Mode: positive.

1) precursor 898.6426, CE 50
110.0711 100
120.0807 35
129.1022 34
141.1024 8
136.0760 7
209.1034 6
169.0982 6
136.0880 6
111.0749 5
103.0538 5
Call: Fragments with one fitting formula: 141.1024 C7H13N2O+, 136.0760 C8H10NO+, 129.1022 C6H13N2O+, 120.0807 C8H10N+, 110.0711 C5H8N3+, 103.0538 C8H7+. Possible markers: 120.0807 (phenylalanine immonium), 110.0711 (histidine immonium). No confident formula. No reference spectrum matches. The spectrum may be mixed. Elutes at 16.8 min.

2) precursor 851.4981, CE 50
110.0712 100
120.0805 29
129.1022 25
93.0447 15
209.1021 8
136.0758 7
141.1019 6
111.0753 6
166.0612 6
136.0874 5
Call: Fragments with one fitting formula: 141.1019 C7H13N2O+, 136.0758 C8H10NO+, 129.1022 C6H13N2O+, 120.0805 C8H10N+, 110.0712 C5H8N3+, 93.0447 C5H5N2+. Possible markers: 120.0805 (phenylalanine immonium), 110.0712 (histidine immonium). No confident formula. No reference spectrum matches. The spectrum may be mixed. Elutes at 16.8 min.

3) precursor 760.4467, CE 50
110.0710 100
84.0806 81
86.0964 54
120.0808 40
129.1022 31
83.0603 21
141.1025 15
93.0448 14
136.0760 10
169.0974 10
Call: Fragments with one fitting formula: 141.1025 C7H13N2O+, 129.1022 C6H13N2O+, 120.0808 C8H10N+, 110.0710 C5H8N3+, 93.0448 C5H5N2+, 86.0964 C5H12N+, 84.0806 C5H10N+, 83.0603 C4H7N2+. Possible markers: 120.0808 (phenylalanine immonium), 110.0710 (histidine immonium), 86.0964 (leucine or isoleucine immonium). No confident formula. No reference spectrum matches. The spectrum may be mixed. Elutes at 16.9 min.

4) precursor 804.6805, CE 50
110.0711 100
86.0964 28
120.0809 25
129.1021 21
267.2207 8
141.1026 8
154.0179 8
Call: Fragments with one fitting formula: 129.1021 C6H13N2O+, 120.0809 C8H10N+, 110.0711 C5H8N3+, 86.0964 C5H12N+. Possible markers: 120.0809 (phenylalanine immonium), 110.0711 (histidine immonium), 86.0964 (leucine or isoleucine immonium). No confident formula. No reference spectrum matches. The spectrum may be mixed. Elutes at 17.0 min.

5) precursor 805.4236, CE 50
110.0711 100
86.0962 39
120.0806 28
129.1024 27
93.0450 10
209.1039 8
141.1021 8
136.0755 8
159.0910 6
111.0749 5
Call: Fragments with one fitting formula: 141.1021 C7H13N2O+, 136.0755 C8H10NO+, 129.1024 C6H13N2O+, 120.0806 C8H10N+, 110.0711 C5H8N3+, 93.0450 C5H5N2+, 86.0962 C5H12N+. Possible markers: 120.0806 (phenylalanine immonium), 110.0711 (histidine immonium), 86.0962 (leucine or isoleucine immonium). No confident formula. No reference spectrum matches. Elutes at 17.0 min.

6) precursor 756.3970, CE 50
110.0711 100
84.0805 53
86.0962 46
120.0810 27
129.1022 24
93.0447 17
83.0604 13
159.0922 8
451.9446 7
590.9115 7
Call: Fragments with one fitting formula: 129.1022 C6H13N2O+, 120.0810 C8H10N+, 110.0711 C5H8N3+, 93.0447 C5H5N2+, 86.0962 C5H12N+, 84.0805 C5H10N+, 83.0604 C4H7N2+. Possible markers: 120.0810 (phenylalanine immonium), 110.0711 (histidine immonium), 86.0962 (leucine or isoleucine immonium). No confident formula. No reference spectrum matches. The spectrum may be mixed. Elutes at 17.0 min.

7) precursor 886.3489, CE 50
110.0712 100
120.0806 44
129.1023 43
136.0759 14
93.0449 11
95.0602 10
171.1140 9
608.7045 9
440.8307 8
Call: Fragments with one fitting formula: 136.0759 C8H10NO+, 129.1023 C6H13N2O+, 120.0806 C8H10N+, 110.0712 C5H8N3+, 95.0602 C5H7N2+, 93.0449 C5H5N2+. Possible markers: 120.0806 (phenylalanine immonium), 110.0712 (histidine immonium). No confident formula. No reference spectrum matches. Elutes at 17.1 min.

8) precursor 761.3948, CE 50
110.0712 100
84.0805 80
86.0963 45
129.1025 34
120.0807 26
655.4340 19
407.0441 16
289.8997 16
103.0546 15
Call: Fragments with one fitting formula: 129.1025 C6H13N2O+, 120.0807 C8H10N+, 110.0712 C5H8N3+, 103.0546 C8H7+, 86.0963 C5H12N+, 84.0805 C5H10N+. Possible markers: 120.0807 (phenylalanine immonium), 110.0712 (histidine immonium), 86.0963 (leucine or isoleucine immonium). No confident formula. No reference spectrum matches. The spectrum may be mixed. Elutes at 17.1 min.

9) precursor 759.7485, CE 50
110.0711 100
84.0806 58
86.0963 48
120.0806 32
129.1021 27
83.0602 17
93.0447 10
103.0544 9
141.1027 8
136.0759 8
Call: Fragments with one fitting formula: 129.1021 C6H13N2O+, 120.0806 C8H10N+, 110.0711 C5H8N3+, 103.0544 C8H7+, 93.0447 C5H5N2+, 86.0963 C5H12N+, 84.0806 C5H10N+, 83.0602 C4H7N2+. Possible markers: 120.0806 (phenylalanine immonium), 110.0711 (histidine immonium), 86.0963 (leucine or isoleucine immonium). No confident formula. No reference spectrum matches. The spectrum may be mixed. Elutes at 17.1 min.

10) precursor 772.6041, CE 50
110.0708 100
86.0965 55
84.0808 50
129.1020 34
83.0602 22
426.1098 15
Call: Fragments with one fitting formula: 129.1020 C6H13N2O+, 110.0708 C5H8N3+, 86.0965 C5H12N+, 84.0808 C5H10N+, 83.0602 C4H7N2+. Possible markers: 110.0708 (histidine immonium), 86.0965 (leucine or isoleucine immonium), 84.0808 (lysine or pipecolate immonium). No confident formula. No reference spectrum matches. The spectrum may be mixed. Elutes at 17.1 min.

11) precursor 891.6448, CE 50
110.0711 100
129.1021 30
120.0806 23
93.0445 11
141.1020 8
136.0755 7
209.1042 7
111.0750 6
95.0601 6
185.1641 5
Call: Fragments with one fitting formula: 141.1020 C7H13N2O+, 136.0755 C8H10NO+, 129.1021 C6H13N2O+, 120.0806 C8H10N+, 110.0711 C5H8N3+, 95.0601 C5H7N2+, 93.0445 C5H5N2+. Possible markers: 120.0806 (phenylalanine immonium), 110.0711 (histidine immonium). No confident formula. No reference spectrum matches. The spectrum may be mixed. Elutes at 17.2 min.

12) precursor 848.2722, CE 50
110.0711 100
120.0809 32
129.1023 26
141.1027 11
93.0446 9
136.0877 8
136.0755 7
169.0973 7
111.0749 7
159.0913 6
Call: Fragments with one fitting formula: 169.0973 C8H13N2O2+, 159.0913 C10H11N2+, 136.0755 C8H10NO+, 129.1023 C6H13N2O+, 120.0809 C8H10N+, 110.0711 C5H8N3+, 93.0446 C5H5N2+. Possible markers: 120.0809 (phenylalanine immonium), 110.0711 (histidine immonium). No confident formula. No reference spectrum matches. The spectrum may be mixed. Elutes at 17.3 min.

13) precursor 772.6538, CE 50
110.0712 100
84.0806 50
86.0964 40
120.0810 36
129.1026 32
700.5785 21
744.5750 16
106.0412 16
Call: Fragments with one fitting formula: 120.0810 C8H10N+, 110.0712 C5H8N3+, 86.0964 C5H12N+, 84.0806 C5H10N+. Possible markers: 120.0810 (phenylalanine immonium), 110.0712 (histidine immonium), 86.0964 (leucine or isoleucine immonium). No confident formula. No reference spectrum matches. The spectrum may be mixed. Elutes at 17.3 min.

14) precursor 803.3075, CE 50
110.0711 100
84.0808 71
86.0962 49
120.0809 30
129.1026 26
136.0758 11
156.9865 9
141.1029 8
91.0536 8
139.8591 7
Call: Fragments with one fitting formula: 136.0758 C8H10NO+, 129.1026 C6H13N2O+, 120.0809 C8H10N+, 110.0711 C5H8N3+, 86.0962 C5H12N+, 84.0808 C5H10N+. Possible markers: 120.0809 (phenylalanine immonium), 110.0711 (histidine immonium), 86.0962 (leucine or isoleucine immonium). No confident formula. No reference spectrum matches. Elutes at 17.3 min.

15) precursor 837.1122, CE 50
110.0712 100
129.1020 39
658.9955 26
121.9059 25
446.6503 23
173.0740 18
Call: Fragments with one fitting formula: 129.1020 C6H13N2O+, 110.0712 C5H8N3+. Possible markers: 110.0712 (histidine immonium). No confident formula. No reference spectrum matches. The spectrum may be mixed. Elutes at 17.3 min.

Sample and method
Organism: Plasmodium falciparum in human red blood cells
MS platform: Thermo Orbitrap Exploris 240
This injection: health: infected; strain: PfD7-GFP; time: 12 h; material: red blood cells; treatment: vehicle (DMSO); chromatography: HILIC; Atlantis Premier BEH Z-HILIC (100 x 2.1mm, 1.7um)
Title: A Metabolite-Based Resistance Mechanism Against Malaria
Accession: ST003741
